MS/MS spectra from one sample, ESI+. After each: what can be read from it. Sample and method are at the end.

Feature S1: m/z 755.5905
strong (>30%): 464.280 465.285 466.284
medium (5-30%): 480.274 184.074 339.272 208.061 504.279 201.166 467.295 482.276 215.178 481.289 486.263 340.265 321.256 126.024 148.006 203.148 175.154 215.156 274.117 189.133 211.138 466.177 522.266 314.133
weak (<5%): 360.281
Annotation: Composition C46H79N2O6+; not identified further. This scan alone may not settle the call. Much of the strong signal is not assigned to this ion. Retention 281 s.

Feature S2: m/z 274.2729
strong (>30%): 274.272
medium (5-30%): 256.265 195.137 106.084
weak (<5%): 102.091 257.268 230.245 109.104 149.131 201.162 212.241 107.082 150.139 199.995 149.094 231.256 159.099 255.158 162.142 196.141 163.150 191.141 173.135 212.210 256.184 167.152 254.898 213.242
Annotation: C16H36NO2+; most likely C16H35NO2 as [M+H]+. No structure assigned. Estimated probability 0.76. Retention 287 s.
Assigned peaks: 102.091: C5H12NO+ (C11H24O lost); 149.131: C11H17+ (C5H19NO2 lost); 256.265: C16H34NO+ (H2O lost); 274.272: precursor
Ranked candidates: 11% Palmitic acid, CCCCCCCCCCCCCCCC(=O)O as [M+NH4]+; 5% Lauryldiethanolamine, CCCCCCCCCCCCN(CCO)CCO as [M+H]+; 84% none of these

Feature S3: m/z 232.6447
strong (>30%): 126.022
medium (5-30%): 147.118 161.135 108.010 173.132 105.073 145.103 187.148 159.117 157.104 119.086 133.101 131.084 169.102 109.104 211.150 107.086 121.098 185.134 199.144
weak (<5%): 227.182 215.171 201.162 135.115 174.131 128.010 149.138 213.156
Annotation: Unassigned. Retention 269 s.

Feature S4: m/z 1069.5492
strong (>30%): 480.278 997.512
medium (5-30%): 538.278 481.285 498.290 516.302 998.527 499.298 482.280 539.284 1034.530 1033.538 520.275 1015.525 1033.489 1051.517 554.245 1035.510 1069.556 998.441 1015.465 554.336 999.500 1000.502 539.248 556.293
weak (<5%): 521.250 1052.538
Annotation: Tentative composition C52H90KN2O14S2+. Another ion of the same compound would help confirm this. Estimated probability 0.65. Retention 259 s.
Assigned peaks: 998.527: C51H84NO14S2+ (CH6KN lost); 1035.510: C51H84KN2O13S2+ (CH6O lost); 1069.556: precursor

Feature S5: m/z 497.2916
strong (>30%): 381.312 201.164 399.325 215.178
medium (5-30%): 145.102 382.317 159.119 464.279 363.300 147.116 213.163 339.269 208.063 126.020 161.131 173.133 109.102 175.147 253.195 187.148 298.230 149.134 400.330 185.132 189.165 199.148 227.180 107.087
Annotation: Composition C27H45O6S+; not identified further. Likely class: Steroids and steroid derivatives. Estimated probability 0.95. Retention 300 s.
Assigned peaks: 109.102: C8H13+; 145.102: C11H13+; 147.116: C11H15+; 149.134: C11H17+; 159.119: C9H19S+; 173.133: C13H17+; 175.147: C13H19+; 185.132: C14H17+; 187.148: C14H19+; 189.165: C14H21+; 199.148: C15H19+; 201.164: C15H21+; 213.163: C16H21+; 215.178: C16H23+; 227.180: C17H23+; 253.195: C19H25+; 399.325: C27H43O2+ (H2O4S lost)

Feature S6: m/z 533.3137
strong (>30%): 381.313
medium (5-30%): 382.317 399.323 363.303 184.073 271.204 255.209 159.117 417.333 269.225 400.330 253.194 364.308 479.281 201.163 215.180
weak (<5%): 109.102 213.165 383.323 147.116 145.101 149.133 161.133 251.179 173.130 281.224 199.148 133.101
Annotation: Composition C27H49O8S+; not identified further. Much of the strong signal is not assigned to this ion. Retention 299 s.

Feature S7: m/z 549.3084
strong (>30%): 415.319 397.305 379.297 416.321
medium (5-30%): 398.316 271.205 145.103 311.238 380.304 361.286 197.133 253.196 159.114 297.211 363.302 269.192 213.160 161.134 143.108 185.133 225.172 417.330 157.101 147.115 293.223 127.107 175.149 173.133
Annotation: C27H49O9S+; most likely C27H48O9S as [M+H]+. No structure assigned. Much of the strong signal is not assigned to this ion. Retention 261 s.

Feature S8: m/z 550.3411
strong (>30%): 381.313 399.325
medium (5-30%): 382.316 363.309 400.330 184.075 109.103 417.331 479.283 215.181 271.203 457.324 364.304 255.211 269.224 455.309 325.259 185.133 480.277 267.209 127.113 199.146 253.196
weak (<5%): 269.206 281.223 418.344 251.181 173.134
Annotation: Composition C27H52NO8S+; not identified further. Retention 299 s.

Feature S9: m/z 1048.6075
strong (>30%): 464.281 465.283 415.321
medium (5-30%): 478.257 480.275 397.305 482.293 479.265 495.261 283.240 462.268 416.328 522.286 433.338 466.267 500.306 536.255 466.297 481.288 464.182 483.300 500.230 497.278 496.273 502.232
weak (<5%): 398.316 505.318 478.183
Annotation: Tentative composition C52H94N3O14S2+. Another ion of the same compound would help confirm this. Estimated probability 0.70. Retention 262 s.
Assigned peaks: 397.305: C22H41N2O4+; 398.316: C25H40N3O+

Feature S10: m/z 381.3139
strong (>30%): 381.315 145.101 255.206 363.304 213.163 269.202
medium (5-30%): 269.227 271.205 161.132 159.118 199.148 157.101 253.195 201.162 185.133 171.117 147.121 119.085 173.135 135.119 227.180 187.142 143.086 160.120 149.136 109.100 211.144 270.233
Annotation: Tentative composition C27H41O+. Estimated probability 0.56. Retention 300 s.
Assigned peaks: 109.100: C8H13+; 119.085: C9H11+; 143.086: C11H11+; 145.101: C11H13+; 157.101: C12H13+; 159.118: C12H15+; 161.132: C12H17+; 171.117: C13H15+; 185.133: C14H17+ (C13H24O lost); 199.148: C15H19+ (C12H22O lost); 213.163: C16H21+ (C11H20O lost); 227.180: C17H23+ (C10H18O lost); 253.195: C19H25+ (C8H16O lost); 269.227: C20H29+ (C7H12O lost); 271.205: C19H27O+ (C8H14 lost); 363.304: C27H39+ (H2O lost); 381.315: precursor

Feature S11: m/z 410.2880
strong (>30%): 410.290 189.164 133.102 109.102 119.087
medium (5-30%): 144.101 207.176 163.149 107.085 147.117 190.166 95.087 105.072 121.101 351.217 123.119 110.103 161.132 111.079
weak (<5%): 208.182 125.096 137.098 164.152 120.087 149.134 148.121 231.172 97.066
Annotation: C23H40NO5+; most likely C23H39NO5 as [M+H]+. No structure assigned. Estimated probability 0.81. Retention 301 s.
Assigned peaks: 97.066: C6H9O+; 107.085: C8H11+; 109.102: C8H13+; 119.087: C9H11+; 121.101: C9H13+; 125.096: C8H13O+; 133.102: C10H13+; 137.098: C9H13O+; 144.101: C7H14NO2+; 147.117: C11H15+; 149.134: C11H17+; 161.132: C12H17+; 163.149: C12H19+; 189.164: C14H21+; 207.176: C14H23O+; 231.172: C16H23O+ (C7H17NO4 lost); 351.217: C20H31O5+ (C3H9N lost); 410.290: precursor

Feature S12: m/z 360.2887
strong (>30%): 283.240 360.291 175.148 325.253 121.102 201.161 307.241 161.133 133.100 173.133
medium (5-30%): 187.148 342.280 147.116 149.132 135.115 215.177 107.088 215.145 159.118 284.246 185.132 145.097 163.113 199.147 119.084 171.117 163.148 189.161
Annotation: Tentatively CC(CC(N)=O)C1CCC2C3C(O)CC4CC(O)CCC4(C)C3CCC12C (C23H39NO3, [M+H-H2O]+). Estimated probability 0.63. Retention 280 s.
Assigned peaks: 119.084: C9H11+; 121.102: C9H13+; 133.100: C10H13+; 147.116: C11H15+; 149.132: C11H17+; 159.118: C12H15+; 161.133: C12H17+ (C11H21NO2 lost); 163.113: C11H15O+ (C12H23NO lost); 163.148: C12H19+ (C11H19NO2 lost); 171.117: C13H15+ (C10H23NO2 lost); 173.133: C13H17+ (C10H21NO2 lost); 175.148: C13H19+ (C10H19NO2 lost); 185.132: C14H17+ (C9H21NO2 lost); 187.148: C14H19+ (C9H19NO2 lost); 199.147: C15H19+ (C8H19NO2 lost); 215.145: C15H19O+ (C8H19NO lost); 283.240: C21H31+ (C2H7NO2 lost); 307.241: C23H31+ (2 H2O + NH3 lost); 325.253: C23H33O+ (H2O + NH3 lost); 342.280: C23H36NO+ (H2O lost); 360.291: precursor
Ranked candidates for C23H39NO3 [M+H-H2O]+: 63% CC(CC(N)=O)C1CCC2C3C(O)CC4CC(O)CCC4(C)C3CCC12C; 7% CC(CC(N)=O)C1CCC2C3CCC4CC(O)CCC4(C)C3CC(O)C12C; 30% none of these

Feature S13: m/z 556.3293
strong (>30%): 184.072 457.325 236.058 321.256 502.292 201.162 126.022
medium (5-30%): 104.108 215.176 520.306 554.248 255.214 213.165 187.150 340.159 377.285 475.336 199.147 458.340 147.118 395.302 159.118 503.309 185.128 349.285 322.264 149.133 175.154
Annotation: Low-mass fragments fit 149.133 C11H17+, 104.108 C5H14NO+. Commonly read as 104.108 (choline), though other structures fit. Retention 304 s.

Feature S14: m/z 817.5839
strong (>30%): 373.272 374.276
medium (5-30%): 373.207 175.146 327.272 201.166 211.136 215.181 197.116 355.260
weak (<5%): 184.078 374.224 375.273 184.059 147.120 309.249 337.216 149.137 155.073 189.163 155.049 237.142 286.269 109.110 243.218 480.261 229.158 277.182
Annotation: Tentative composition C48H81O10+. Estimated probability 0.80. Retention 292 s.
Assigned peaks: 197.116: C11H17O3+; 215.181: C16H23+; 355.260: C24H35O2+; 373.207: C15H33O10+; 373.272: C24H37O3+; 375.273: C20H39O6+

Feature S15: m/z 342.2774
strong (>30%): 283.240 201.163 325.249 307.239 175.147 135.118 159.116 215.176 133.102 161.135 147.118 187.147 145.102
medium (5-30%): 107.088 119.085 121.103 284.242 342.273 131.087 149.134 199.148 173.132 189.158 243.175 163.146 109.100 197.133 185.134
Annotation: C23H36NO+; most likely C23H39NO3 as [M+H-2H2O]+. No structure assigned. Estimated probability 0.75. Retention 279 s.
Assigned peaks: 109.100: C8H13+; 119.085: C9H11+; 121.103: C9H13+; 131.087: C10H11+; 133.102: C10H13+; 135.118: C10H15+; 145.102: C11H13+ (C12H23NO lost); 147.118: C11H15+ (C12H21NO lost); 159.116: C12H15+ (C11H21NO lost); 173.132: C13H17+ (C10H19NO lost); 175.147: C13H19+ (C10H17NO lost); 185.134: C14H17+ (C9H19NO lost); 187.147: C14H19+ (C9H17NO lost); 197.133: C15H17+ (C8H19NO lost); 199.148: C15H19+ (C8H17NO lost); 201.163: C15H21+ (C8H15NO lost); 243.175: C17H23O+ (C6H13N lost); 283.240: C21H31+ (C2H5NO lost); 307.239: C23H31+ (H2O + NH3 lost)
Ranked candidates for C23H39NO3 [M+H-2H2O]+: 29% CC(CC(N)=O)C1CCC2C3C(O)CC4CC(O)CCC4(C)C3CCC12C; 26% CC(CC(N)=O)C1CCC2C3CCC4CC(O)CCC4(C)C3CC(O)C12C; 45% none of these

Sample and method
Source given for the study: animalia
Mass spectrometer: maXis
Preparation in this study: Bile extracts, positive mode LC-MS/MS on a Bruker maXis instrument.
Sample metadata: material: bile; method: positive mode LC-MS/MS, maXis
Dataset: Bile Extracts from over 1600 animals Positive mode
Keywords: Bile Acids, Animals, Bile Salts
